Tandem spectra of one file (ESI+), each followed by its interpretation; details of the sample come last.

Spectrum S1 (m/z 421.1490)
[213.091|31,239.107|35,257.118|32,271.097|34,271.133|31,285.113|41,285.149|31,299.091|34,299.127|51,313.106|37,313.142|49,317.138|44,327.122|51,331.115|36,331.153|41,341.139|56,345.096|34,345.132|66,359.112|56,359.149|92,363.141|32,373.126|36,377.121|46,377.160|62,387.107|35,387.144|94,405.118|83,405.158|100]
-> Ion formula probably C21H25O9+. Eluted at 12.8 min.
Peak assignments: m/z 405.118 C20H21O9+ loss of CH4; m/z 387.107 C20H19O8+ loss of CH6O; m/z 377.160 C20H25O7+ loss of CO2; m/z 359.149 C20H23O6+ loss of CH2O3; m/z 345.096 C18H17O7+ loss of C3H8O2; m/z 341.139 C20H21O5+ loss of CH4O4; m/z 327.122 C19H19O5+ loss of C2H6O4; m/z 317.138 C18H21O5+; m/z 299.127 C18H19O4+; m/z 299.091 C17H15O5+; m/z 285.149 C18H21O3+; m/z 285.113 C17H17O4+; m/z 271.133 C17H19O3+; m/z 271.097 C16H15O4+; m/z 257.118 C16H17O3+; m/z 239.107 C16H15O2+; m/z 213.091 C14H13O2+

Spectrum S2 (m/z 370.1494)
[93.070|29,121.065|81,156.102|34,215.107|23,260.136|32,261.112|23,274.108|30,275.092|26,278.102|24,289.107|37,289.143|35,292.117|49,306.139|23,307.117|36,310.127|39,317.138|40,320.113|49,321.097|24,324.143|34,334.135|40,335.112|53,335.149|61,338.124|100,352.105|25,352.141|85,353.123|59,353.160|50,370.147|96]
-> Precursor loses NH3 to 353.123, CH4O to 338.124, H2O + NH3 to 335.112, CH2O2 to 324.143. By mass alone: 156.102 C8H14NO2+, 121.065 C8H9O+, 93.070 C7H9+. No confident formula. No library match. Eluted at 12.5 min.

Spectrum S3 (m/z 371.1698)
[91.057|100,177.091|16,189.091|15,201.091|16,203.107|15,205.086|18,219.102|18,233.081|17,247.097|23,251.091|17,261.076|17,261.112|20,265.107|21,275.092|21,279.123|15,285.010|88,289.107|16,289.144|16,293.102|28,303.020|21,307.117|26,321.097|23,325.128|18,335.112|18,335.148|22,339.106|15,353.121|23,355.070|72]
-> The ion is C18H27O8+. Another ion of the same compound would help confirm this. Eluted at 12.8 min.

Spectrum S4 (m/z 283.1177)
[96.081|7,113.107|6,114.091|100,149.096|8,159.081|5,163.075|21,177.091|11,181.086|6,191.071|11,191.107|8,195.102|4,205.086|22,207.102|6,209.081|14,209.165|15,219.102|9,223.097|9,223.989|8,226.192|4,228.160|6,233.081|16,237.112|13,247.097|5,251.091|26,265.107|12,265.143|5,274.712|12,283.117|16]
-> The ion is C14H19O6+. Eluted at 12.5 min.
Peak assignments: m/z 283.117 C14H19O6+ (precursor); m/z 265.107 C14H17O5+ loss of H2O; m/z 251.091 C13H15O5+ loss of CH4O; m/z 247.097 C14H15O4+ loss of 2 H2O; m/z 237.112 C13H17O4+ loss of CH2O2; m/z 233.081 C13H13O4+ loss of CH6O2; m/z 223.097 C12H15O4+ loss of C2H4O2; m/z 219.102 C13H15O3+ loss of CH2O2 + H2O; m/z 209.081 C11H13O4+ loss of C3H6O2; m/z 207.102 C12H15O3+ loss of C2H4O3; m/z 205.086 C12H13O3+ loss of C2H6O3; m/z 195.102 C11H15O3+ loss of C3H4O3; m/z 191.107 C12H15O2+ loss of C2H4O4; m/z 191.071 C11H11O3+ loss of C3H8O3; m/z 181.086 C10H13O3+; m/z 177.091 C11H13O2+; m/z 163.075 C10H11O2+; m/z 159.081 C11H11O+; m/z 149.096 C10H13O+

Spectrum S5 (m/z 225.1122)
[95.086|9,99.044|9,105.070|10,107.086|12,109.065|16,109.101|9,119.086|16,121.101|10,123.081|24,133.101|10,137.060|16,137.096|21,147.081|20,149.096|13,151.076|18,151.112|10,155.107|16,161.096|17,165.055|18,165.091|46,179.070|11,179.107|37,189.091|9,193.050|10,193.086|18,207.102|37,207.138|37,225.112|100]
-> Likely formula C12H16O4 ([M+H]+, ion C12H17O4+). Eluted at 12.9 min.
Peak assignments: m/z 225.112 C12H17O4+ (precursor); m/z 207.102 C12H15O3+ loss of H2O; m/z 193.086 C11H13O3+ loss of CH4O; m/z 189.091 C12H13O2+ loss of 2 H2O; m/z 179.107 C11H15O2+ loss of CH2O2; m/z 179.070 C10H11O3+ loss of C2H6O; m/z 165.091 C10H13O2+ loss of C2H4O2; m/z 165.055 C9H9O3+ loss of C3H8O; m/z 161.096 C11H13O+ loss of CH2O2 + H2O; m/z 155.107 C9H15O2+ loss of C3H2O2; m/z 151.112 C10H15O+ loss of C2H2O3; m/z 151.076 C9H11O2+ loss of C3H6O2; m/z 149.096 C10H13O+ loss of C2H4O3; m/z 147.081 C10H11O+ loss of C2H6O3; m/z 137.096 C9H13O+ loss of C3H4O3; m/z 137.060 C8H9O2+ loss of C4H8O2; m/z 133.101 C10H13+ loss of C2H4O4; m/z 123.081 C8H11O+; m/z 121.101 C9H13+; m/z 119.086 C9H11+; m/z 109.101 C8H13+; m/z 109.065 C7H9O+; m/z 107.086 C8H11+; m/z 105.070 C8H9+; m/z 99.044 C5H7O2+; m/z 95.086 C7H11+

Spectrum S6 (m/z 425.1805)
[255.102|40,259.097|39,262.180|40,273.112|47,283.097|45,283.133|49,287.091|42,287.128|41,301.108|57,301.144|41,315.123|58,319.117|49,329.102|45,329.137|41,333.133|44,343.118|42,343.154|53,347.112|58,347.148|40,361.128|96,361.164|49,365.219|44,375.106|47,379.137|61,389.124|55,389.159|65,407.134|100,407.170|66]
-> Ion formula probably C21H29O9+. Eluted at 12.9 min.
Peak assignments: m/z 407.170 C21H27O8+ loss of H2O; m/z 389.159 C21H25O7+ loss of 2 H2O; m/z 361.164 C20H25O6+ loss of CH2O2 + H2O; m/z 361.128 C19H21O7+ loss of C2H8O2; m/z 343.154 C20H23O5+ loss of CH6O4; m/z 343.118 C19H19O6+ loss of C2H10O3; m/z 333.133 C18H21O6+ loss of C3H8O3; m/z 329.102 C18H17O6+ loss of C3H12O3; m/z 319.117 C17H19O6+; m/z 315.123 C18H19O5+; m/z 301.144 C18H21O4+; m/z 287.128 C17H19O4+; m/z 283.133 C18H19O3+; m/z 273.112 C16H17O4+; m/z 259.097 C15H15O4+

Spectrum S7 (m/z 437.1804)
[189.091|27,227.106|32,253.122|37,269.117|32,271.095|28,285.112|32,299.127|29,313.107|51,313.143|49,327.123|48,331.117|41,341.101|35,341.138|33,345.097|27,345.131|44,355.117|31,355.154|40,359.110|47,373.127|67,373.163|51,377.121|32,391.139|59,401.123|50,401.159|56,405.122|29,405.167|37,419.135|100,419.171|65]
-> Precursor loses 2 H2O to 401.159, C2H6O to 391.139. No confident formula. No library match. Eluted at 12.6 min.

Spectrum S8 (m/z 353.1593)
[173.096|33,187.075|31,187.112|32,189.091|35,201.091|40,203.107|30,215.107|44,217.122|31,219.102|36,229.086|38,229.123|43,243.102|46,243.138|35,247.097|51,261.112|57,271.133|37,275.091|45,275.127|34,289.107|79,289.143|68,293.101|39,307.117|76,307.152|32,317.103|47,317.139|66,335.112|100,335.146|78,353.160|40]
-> Likely formula C18H24O7 ([M+H]+, ion C18H25O7+). Eluted at 12.4 min.
Peak assignments: m/z 353.160 C18H25O7+ (precursor); m/z 317.139 C18H21O5+ loss of 2 H2O; m/z 307.117 C16H19O6+ loss of C2H6O; m/z 289.143 C17H21O4+ loss of CH2O2 + H2O; m/z 289.107 C16H17O5+ loss of C2H8O2; m/z 275.091 C15H15O5+ loss of C3H10O2; m/z 271.133 C17H19O3+ loss of CH6O4; m/z 261.112 C15H17O4+ loss of C3H8O3; m/z 247.097 C14H15O4+; m/z 243.138 C16H19O2+; m/z 243.102 C15H15O3+; m/z 229.123 C15H17O2+; m/z 219.102 C13H15O3+; m/z 217.122 C14H17O2+; m/z 215.107 C14H15O2+; m/z 203.107 C13H15O2+; m/z 201.091 C13H13O2+; m/z 189.091 C12H13O2+; m/z 187.112 C13H15O+; m/z 187.075 C12H11O2+; m/z 173.096 C12H13O+

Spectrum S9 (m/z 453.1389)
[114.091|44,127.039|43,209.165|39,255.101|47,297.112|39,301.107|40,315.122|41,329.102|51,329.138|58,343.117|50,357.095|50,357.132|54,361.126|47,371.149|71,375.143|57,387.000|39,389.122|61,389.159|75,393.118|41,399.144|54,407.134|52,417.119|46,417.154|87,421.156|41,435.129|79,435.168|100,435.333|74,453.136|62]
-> Likely formula C21H24O11 ([M+H]+, ion C21H25O11+). Eluted at 12.5 min.
Peak assignments: m/z 453.136 C21H25O11+ (precursor); m/z 435.129 C21H23O10+ loss of H2O; m/z 417.119 C21H21O9+ loss of 2 H2O; m/z 407.134 C20H23O9+ loss of CH2O2; m/z 393.118 C19H21O9+ loss of C2H4O2; m/z 389.122 C20H21O8+ loss of CH2O2 + H2O; m/z 375.143 C20H23O7+ loss of CH2O4; m/z 329.138 C19H21O5+; m/z 329.102 C18H17O6+; m/z 315.122 C18H19O5+; m/z 301.107 C17H17O5+; m/z 297.112 C18H17O4+; m/z 255.101 C16H15O3+; m/z 127.039 C6H7O3+

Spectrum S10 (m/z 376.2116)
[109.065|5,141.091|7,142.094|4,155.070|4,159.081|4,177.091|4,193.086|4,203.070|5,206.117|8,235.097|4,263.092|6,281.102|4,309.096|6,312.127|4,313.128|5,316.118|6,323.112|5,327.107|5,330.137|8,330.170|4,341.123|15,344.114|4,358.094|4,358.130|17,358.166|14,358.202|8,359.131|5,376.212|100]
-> The ion is C21H30NO5+. A better scan would help confirm this. Eluted at 12.5 min.

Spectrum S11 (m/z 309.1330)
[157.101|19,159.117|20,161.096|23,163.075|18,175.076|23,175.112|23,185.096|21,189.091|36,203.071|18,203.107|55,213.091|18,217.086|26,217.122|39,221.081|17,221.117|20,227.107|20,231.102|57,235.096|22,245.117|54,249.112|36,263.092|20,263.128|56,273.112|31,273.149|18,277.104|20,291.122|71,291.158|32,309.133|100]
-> Likely formula C16H20O6 ([M+H]+, ion C16H21O6+). Eluted at 13.1 min.
Peak assignments: m/z 309.133 C16H21O6+ (precursor); m/z 273.112 C16H17O4+ loss of 2 H2O; m/z 263.128 C15H19O4+ loss of CH2O2; m/z 263.092 C14H15O5+ loss of C2H6O; m/z 249.112 C14H17O4+ loss of C2H4O2; m/z 245.117 C15H17O3+ loss of CH2O2 + H2O; m/z 235.096 C13H15O4+ loss of C3H6O2; m/z 231.102 C14H15O3+ loss of C2H6O3; m/z 227.107 C15H15O2+ loss of CH6O4; m/z 221.117 C13H17O3+ loss of C3H4O3; m/z 221.081 C12H13O4+ loss of C4H8O2; m/z 217.122 C14H17O2+ loss of C2H4O4; m/z 217.086 C13H13O3+ loss of C3H8O3; m/z 213.091 C14H13O2+ loss of C2H8O4; m/z 203.107 C13H15O2+; m/z 203.071 C12H11O3+; m/z 189.091 C12H13O2+; m/z 185.096 C13H13O+; m/z 175.112 C12H15O+; m/z 175.076 C11H11O2+; m/z 163.075 C10H11O2+; m/z 161.096 C11H13O+; m/z 159.117 C12H15+; m/z 157.101 C12H13+

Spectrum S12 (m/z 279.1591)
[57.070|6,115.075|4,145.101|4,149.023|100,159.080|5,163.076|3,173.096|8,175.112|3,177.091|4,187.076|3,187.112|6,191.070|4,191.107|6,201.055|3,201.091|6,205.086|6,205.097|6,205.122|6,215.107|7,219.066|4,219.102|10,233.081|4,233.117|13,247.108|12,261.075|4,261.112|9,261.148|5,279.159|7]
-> Likely formula C16H22O4 ([M+H]+, ion C16H23O4+). Likely class: Benzene and substituted derivatives. Eluted at 13.2 min.
Ranked candidates for C16H22O4 [M+H]+: Dibutyl phthalate, CCCCOC(=O)c1ccccc1C(=O)OCCCC: 0.30; Octyl hydrogen phthalate, CCCCCCCCOC(=O)c1ccccc1C(=O)O: 0.15; Diisobutyl phthalate, CC(C)COC(=O)c1ccccc1C(=O)OCC(C)C: 0.08; MEHP, CCCCC(CC)COC(=O)c1ccccc1C(=O)O: 0.05; di-sec-butyl phthalate, CCC(C)OC(=O)c1ccccc1C(=O)OC(C)CC: 0.05; none of these: 0.37
Peak assignments: m/z 279.159 C16H23O4+ (precursor); m/z 261.148 C16H21O3+ loss of H2O; m/z 233.117 C14H17O3+ loss of C2H6O; m/z 219.102 C13H15O3+ loss of C3H8O; m/z 215.107 C14H15O2+ loss of C2H8O2; m/z 205.122 C13H17O2+ loss of C3H6O2; m/z 205.086 C12H13O3+ loss of C4H10O; m/z 201.091 C13H13O2+ loss of C3H10O2; m/z 191.107 C12H15O2+ loss of C4H8O2; m/z 187.112 C13H15O+ loss of C3H8O3; m/z 173.096 C12H13O+; m/z 159.080 C11H11O+; m/z 149.023 C8H5O3+; m/z 145.101 C11H13+; m/z 57.070 C4H9+

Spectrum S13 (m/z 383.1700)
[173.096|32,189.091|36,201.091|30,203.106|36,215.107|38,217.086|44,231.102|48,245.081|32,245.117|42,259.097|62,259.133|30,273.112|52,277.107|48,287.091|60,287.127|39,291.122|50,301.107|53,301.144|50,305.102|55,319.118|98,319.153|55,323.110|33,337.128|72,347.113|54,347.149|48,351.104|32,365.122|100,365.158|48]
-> Likely formula C19H26O8 ([M+H]+, ion C19H27O8+). Eluted at 12.3 min.
Peak assignments: m/z 347.149 C19H23O6+ loss of 2 H2O; m/z 337.128 C17H21O7+ loss of C2H6O; m/z 319.153 C18H23O5+ loss of CH2O2 + H2O; m/z 319.118 C17H19O6+ loss of C2H8O2; m/z 305.102 C16H17O6+ loss of C3H10O2; m/z 301.144 C18H21O4+ loss of CH6O4; m/z 301.107 C17H17O5+ loss of C2H10O3; m/z 291.122 C16H19O5+ loss of C3H8O3; m/z 287.127 C17H19O4+ loss of C2H8O4; m/z 287.091 C16H15O5+ loss of C3H12O3; m/z 277.107 C15H17O5+; m/z 273.112 C16H17O4+; m/z 259.133 C16H19O3+; m/z 245.117 C15H17O3+; m/z 231.102 C14H15O3+; m/z 217.086 C13H13O3+; m/z 215.107 C14H15O2+; m/z 203.106 C13H15O2+; m/z 201.091 C13H13O2+; m/z 189.091 C12H13O2+; m/z 173.096 C12H13O+

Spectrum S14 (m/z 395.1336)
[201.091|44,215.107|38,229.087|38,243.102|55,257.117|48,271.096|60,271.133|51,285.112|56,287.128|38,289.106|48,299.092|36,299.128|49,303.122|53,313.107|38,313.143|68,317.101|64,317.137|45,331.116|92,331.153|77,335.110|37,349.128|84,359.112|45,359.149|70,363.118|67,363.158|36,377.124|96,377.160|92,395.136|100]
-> Likely formula C19H22O9 ([M+H]+, ion C19H23O9+). Eluted at 12.5 min.
Peak assignments: m/z 395.136 C19H23O9+ (precursor); m/z 377.124 C19H21O8+ loss of H2O; m/z 359.112 C19H19O7+ loss of 2 H2O; m/z 349.128 C18H21O7+ loss of CH2O2; m/z 313.107 C18H17O5+ loss of CH6O4; m/z 299.128 C18H19O4+ loss of CH4O5; m/z 299.092 C17H15O5+ loss of C2H8O4; m/z 287.128 C17H19O4+; m/z 285.112 C17H17O4+; m/z 271.133 C17H19O3+; m/z 271.096 C16H15O4+; m/z 257.117 C16H17O3+; m/z 243.102 C15H15O3+; m/z 229.087 C14H13O3+; m/z 215.107 C14H15O2+; m/z 201.091 C13H13O2+

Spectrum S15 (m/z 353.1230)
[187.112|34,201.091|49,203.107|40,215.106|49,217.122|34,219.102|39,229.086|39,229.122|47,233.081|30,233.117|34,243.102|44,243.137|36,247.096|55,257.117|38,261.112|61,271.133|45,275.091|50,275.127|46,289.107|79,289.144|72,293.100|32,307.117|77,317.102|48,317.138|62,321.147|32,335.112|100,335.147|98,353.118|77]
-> Precursor loses H2O to 335.112, 2 H2O to 317.102, CH2O2 to 307.117, CH2O2 + H2O to 289.107. No confident formula. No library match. Eluted at 12.4 min.

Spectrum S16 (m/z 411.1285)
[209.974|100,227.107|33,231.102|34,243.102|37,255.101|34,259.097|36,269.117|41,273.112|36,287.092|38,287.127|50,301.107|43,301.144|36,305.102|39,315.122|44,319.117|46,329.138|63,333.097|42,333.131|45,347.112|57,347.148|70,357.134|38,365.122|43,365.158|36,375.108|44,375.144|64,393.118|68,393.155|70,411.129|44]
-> Likely formula C19H22O10 ([M+H]+, ion C19H23O10+). Eluted at 12.3 min.
Peak assignments: m/z 411.129 C19H23O10+ (precursor); m/z 393.118 C19H21O9+ loss of H2O; m/z 375.108 C19H19O8+ loss of 2 H2O; m/z 347.112 C18H19O7+ loss of CH2O2 + H2O; m/z 333.097 C17H17O7+ loss of C2H6O3; m/z 319.117 C17H19O6+ loss of C2H4O4; m/z 315.122 C18H19O5+ loss of CH4O5; m/z 305.102 C16H17O6+; m/z 301.107 C17H17O5+; m/z 287.127 C17H19O4+; m/z 287.092 C16H15O5+; m/z 273.112 C16H17O4+; m/z 269.117 C17H17O3+; m/z 259.097 C15H15O4+; m/z 255.101 C16H15O3+; m/z 243.102 C15H15O3+; m/z 231.102 C14H15O3+; m/z 227.107 C15H15O2+

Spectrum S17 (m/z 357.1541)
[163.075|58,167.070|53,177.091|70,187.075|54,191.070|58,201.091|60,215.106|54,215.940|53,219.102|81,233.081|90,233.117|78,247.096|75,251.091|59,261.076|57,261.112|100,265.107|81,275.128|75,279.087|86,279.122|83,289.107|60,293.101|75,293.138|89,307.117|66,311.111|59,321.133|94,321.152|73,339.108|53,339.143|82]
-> Likely formula C17H24O8 ([M+H]+, ion C17H25O8+). Eluted at 12.8 min.
Peak assignments: m/z 339.143 C17H23O7+ loss of H2O; m/z 321.133 C17H21O6+ loss of 2 H2O; m/z 293.138 C16H21O5+ loss of CH2O2 + H2O; m/z 289.107 C16H17O5+ loss of CH8O3; m/z 279.122 C15H19O5+ loss of C2H6O3; m/z 279.087 C14H15O6+ loss of C3H10O2; m/z 275.128 C16H19O4+ loss of CH6O4; m/z 265.107 C14H17O5+ loss of C3H8O3; m/z 261.112 C15H17O4+ loss of C2H8O4; m/z 261.076 C14H13O5+ loss of C3H12O3; m/z 251.091 C13H15O5+; m/z 247.096 C14H15O4+; m/z 233.117 C14H17O3+; m/z 219.102 C13H15O3+; m/z 215.106 C14H15O2+; m/z 191.070 C11H11O3+; m/z 187.075 C12H11O2+; m/z 177.091 C11H13O2+; m/z 167.070 C9H11O3+; m/z 163.075 C10H11O2+

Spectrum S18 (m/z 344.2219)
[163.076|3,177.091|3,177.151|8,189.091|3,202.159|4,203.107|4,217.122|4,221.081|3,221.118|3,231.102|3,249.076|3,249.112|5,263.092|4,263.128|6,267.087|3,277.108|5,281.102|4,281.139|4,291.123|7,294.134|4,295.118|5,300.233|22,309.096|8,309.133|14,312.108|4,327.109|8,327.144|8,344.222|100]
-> Ion formula probably C21H30NO3+. The call may need more than this one scan. Eluted at 12.6 min.

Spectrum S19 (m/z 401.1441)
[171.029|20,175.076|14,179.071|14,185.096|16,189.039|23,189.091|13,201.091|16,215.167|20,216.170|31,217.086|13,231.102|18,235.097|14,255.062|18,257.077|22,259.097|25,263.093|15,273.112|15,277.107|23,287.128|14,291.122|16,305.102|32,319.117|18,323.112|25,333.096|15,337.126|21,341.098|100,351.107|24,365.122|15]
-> Probably not a sample metabolite as such: calcium adduct ion, CaC13H28N3O7Na+. Eluted at 12.7 min.

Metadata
Listed for the study as a whole: Synechococcus, environmental samples
Instrument: Q Exactive HF
Preparation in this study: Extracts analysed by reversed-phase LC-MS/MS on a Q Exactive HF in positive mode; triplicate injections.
Material: marine dissolved organic matter
Method: positive mode LC-MS/MS, Q Exactive HF
Study: DOM Interlab-LCMS 2021 - Lab24
